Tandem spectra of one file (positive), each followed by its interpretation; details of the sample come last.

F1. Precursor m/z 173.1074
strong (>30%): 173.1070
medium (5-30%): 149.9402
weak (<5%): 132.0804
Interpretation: Best ion formula, uncertain: C11H13N2+. This scan alone may not settle the call. Retention time: 9.5 min.

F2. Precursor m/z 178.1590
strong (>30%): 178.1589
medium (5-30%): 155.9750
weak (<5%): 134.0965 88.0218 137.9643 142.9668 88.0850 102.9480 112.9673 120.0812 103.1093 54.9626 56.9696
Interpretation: Composition C12H20N+; not identified further. This scan alone may not settle the call. Retention time: 9.4 min.

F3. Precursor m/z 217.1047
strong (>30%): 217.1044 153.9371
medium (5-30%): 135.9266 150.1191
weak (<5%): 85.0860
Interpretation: Reads as inorganic or metal-containing ion. This scan alone may not settle the call. (p = 0.78). Retention time: 9.5 min.

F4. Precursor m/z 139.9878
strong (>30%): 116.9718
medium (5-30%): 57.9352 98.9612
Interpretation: Reads as inorganic or metal-containing ion. (p = 0.80). Retention time: 9.4 min.

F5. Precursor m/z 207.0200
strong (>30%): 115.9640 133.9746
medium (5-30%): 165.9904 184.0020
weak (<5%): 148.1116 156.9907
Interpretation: Reads as inorganic or metal-containing ion. This scan alone may not settle the call. (p = 0.78). Retention time: 9.5 min.

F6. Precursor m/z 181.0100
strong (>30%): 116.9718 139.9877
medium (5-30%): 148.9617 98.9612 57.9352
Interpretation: Reads as inorganic or metal-containing ion. (p = 0.80). Retention time: 9.4 min.

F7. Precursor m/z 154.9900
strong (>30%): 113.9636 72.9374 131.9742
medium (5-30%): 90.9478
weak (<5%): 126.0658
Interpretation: Reads as inorganic or metal-containing ion. (p = 0.80). Retention time: 9.4 min.

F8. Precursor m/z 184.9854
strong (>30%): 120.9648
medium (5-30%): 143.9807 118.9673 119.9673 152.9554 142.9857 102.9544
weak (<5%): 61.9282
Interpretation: Reads as inorganic or metal-containing ion. (p = 0.80). Retention time: 9.5 min.

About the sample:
MS platform: Q Exactive
Sample: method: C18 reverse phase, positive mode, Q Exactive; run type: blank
Study: CMI - SEED - Cecum Metabolomics
